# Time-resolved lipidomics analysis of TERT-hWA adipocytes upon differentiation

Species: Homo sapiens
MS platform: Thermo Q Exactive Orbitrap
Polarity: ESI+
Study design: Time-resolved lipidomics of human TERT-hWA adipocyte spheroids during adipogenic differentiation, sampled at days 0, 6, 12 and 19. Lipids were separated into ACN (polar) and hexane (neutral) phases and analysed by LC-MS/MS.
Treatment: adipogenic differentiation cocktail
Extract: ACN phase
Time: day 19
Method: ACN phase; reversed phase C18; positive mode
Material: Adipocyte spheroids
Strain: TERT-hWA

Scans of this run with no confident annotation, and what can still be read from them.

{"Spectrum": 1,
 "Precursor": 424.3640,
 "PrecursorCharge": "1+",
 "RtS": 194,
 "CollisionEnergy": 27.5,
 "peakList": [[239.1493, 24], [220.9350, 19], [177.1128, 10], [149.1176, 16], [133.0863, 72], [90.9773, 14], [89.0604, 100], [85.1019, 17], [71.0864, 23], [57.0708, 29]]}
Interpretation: [M+NH4]+ of C22H46O6; a weak lead is Laureth-5, CCCCCCCCCCCCOCCOCCOCCOCCOCCO or something close to it. Likely class: Organooxygen compounds. (p = 0.67).
Structure candidates for C22H46O6 [M+NH4]+, most likely first: 0.67 Laureth-5, CCCCCCCCCCCCOCCOCCOCCOCCOCCO; 0.07 CCCCCC(C)CCCCCOCCOCCOCCOCCOCCO; 0.06 CCCCCCCCC(C)CCOCCOCCOCCOCCOCCO; 0.03 CCCCCCC(C)CCCCOCCOCCOCCOCCOCCO; 0.17 none of these

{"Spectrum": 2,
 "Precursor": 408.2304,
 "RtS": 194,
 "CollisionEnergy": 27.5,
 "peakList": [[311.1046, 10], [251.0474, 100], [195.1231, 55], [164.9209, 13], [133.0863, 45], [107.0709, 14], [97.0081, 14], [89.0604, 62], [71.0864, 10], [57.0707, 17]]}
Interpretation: By mass alone: 133.0863 C6H13O3+, 107.0709 C4H11O3+, 89.0604 C4H9O2+. The spectrum may be mixed.

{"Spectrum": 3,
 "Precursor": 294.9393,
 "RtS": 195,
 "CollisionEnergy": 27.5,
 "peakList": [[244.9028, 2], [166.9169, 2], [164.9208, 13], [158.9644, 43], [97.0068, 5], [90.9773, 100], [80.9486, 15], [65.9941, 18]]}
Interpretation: Likely inorganic or metal-containing ion. (p = 0.80)

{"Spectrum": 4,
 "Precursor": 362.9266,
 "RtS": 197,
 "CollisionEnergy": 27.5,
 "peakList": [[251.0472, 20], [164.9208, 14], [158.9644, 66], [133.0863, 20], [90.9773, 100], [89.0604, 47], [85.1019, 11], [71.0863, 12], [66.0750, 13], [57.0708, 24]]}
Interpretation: Probably not a sample metabolite as such: salt cluster ion, C5H5O10Na6+. (p = 0.94) The spectrum may be mixed.

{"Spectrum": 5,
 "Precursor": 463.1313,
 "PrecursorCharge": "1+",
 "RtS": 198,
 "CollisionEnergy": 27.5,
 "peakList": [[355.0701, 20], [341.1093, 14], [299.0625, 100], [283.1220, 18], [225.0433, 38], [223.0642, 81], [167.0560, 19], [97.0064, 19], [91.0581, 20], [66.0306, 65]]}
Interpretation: Tentative composition C23H22F3N2O3S+. (p = 0.76)

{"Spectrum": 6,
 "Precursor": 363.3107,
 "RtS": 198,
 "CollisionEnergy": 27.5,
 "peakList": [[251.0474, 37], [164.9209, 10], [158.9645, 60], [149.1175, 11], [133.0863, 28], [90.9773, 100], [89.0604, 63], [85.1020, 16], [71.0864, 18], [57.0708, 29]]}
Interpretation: Tentative composition C20H43O5+. Much of the strong signal is not assigned to this ion. The spectrum may be mixed.

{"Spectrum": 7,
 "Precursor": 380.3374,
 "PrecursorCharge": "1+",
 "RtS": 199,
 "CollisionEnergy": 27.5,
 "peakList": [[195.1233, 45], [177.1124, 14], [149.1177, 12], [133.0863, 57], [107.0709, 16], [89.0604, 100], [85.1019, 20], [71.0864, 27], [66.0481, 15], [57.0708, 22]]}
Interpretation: [M+NH4]+ of C20H42O5; probably 3,6,9,12-Tetraoxatetracosan-1-ol, CCCCCCCCCCCCOCCOCCOCCOCCO or a near isomer. Likely class: Organooxygen compounds. (p = 0.78).
Structure candidates for C20H42O5 [M+NH4]+, most likely first: 0.78 3,6,9,12-Tetraoxatetracosan-1-ol, CCCCCCCCCCCCOCCOCCOCCOCCO; 0.05 2-[2-[2-[2-(5-methylundecoxy)ethoxy]ethoxy]ethoxy]ethanol, CCCCCCC(C)CCCCOCCOCCOCCOCCO; 0.17 none of these

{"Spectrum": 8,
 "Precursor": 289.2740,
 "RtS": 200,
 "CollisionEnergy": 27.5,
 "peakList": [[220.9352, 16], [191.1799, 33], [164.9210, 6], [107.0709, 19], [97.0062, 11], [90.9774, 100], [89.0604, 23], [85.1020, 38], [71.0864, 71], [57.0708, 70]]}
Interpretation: Likely formula C17H36O3 ([M+H]+, ion C17H37O3+). Likely class: Organooxygen compounds. (p = 0.98).
Structure candidates for C17H36O3 [M+H]+, most likely first: 0.30 2-(2-tridecoxyethoxy)ethanol, CCCCCCCCCCCCCOCCOCCO; 0.04 2-[2-(11-methyldodecoxy)ethoxy]ethanol, CC(C)CCCCCCCCCCOCCOCCO; 0.66 none of these

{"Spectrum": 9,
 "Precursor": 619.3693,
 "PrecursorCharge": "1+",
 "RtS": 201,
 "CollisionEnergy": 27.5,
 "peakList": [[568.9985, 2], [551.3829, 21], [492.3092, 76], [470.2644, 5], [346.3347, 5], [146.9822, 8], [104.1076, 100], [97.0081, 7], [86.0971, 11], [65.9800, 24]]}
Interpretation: By mass alone: 104.1076 C5H14NO+, 86.0971 C5H12N+.

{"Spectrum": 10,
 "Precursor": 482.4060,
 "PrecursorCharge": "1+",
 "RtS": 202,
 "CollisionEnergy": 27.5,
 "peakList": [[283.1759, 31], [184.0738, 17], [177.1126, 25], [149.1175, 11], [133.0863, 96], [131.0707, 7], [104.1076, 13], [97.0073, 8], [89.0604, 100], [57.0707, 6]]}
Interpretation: Likely formula C25H52O7 ([M+NH4]+, ion C25H56NO7+). Likely class: Organooxygen compounds. (p = 0.88).
Structure candidates for C25H52O7 [M+NH4]+, most likely first: 0.27 CCCCCCCCCCCCCOCCOCCOCCOCCOCCOCCO; 0.08 CCCCCCCCCCCC(C)OCCOCCOCCOCCOCCOCCO (in silico); 0.65 none of these

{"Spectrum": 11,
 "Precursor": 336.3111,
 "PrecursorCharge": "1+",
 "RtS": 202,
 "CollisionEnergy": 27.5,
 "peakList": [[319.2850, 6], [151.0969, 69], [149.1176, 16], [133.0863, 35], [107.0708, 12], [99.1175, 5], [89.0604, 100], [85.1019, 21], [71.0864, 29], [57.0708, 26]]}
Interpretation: [M+NH4]+ of C18H38O4; probably Triethylene Glycol Monododecyl Ether, CCCCCCCCCCCCOCCOCCOCCO or a near isomer. (p = 0.78).
Structure candidates for C18H38O4 [M+NH4]+, most likely first: 0.78 Triethylene Glycol Monododecyl Ether, CCCCCCCCCCCCOCCOCCOCCO; 0.03 2-[2-[2-(10-methylundecoxy)ethoxy]ethoxy]ethanol, CC(C)CCCCCCCCCOCCOCCOCCO; 0.19 none of these

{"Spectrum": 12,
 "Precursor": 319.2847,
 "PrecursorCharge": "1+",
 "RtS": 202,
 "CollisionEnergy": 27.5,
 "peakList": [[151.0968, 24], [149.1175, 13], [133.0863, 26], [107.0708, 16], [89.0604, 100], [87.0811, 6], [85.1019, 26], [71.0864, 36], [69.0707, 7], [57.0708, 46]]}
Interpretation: Likely formula C18H38O4 ([M+H]+, ion C18H39O4+). Likely class: Organooxygen compounds. (p = 0.97).
Structure candidates for C18H38O4 [M+H]+, most likely first: 0.30 Triethylene Glycol Monododecyl Ether, CCCCCCCCCCCCOCCOCCOCCO; 0.70 none of these

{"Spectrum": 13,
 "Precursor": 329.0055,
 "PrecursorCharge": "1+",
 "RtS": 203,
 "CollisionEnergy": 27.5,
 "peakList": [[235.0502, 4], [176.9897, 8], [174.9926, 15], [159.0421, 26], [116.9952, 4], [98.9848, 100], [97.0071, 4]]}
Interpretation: Tentative composition C9H19Cl3O4P+. What was isolated is the M+2 isotope of that ion.

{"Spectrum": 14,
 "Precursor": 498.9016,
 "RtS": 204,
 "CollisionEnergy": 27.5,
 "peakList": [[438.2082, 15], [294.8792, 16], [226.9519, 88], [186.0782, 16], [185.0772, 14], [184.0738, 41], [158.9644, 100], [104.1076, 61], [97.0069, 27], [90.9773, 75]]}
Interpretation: Likely inorganic or metal-containing ion. This scan alone may not settle the call. (p = 0.78)

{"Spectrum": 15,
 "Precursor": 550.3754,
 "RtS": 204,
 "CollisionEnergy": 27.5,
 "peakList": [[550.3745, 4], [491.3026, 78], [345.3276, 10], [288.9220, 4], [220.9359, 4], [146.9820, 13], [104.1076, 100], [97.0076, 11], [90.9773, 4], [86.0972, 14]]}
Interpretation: Losses from the precursor: C3H9N to 491.3026. By mass alone: 104.1076 C5H14NO+, 86.0972 C5H12N+.
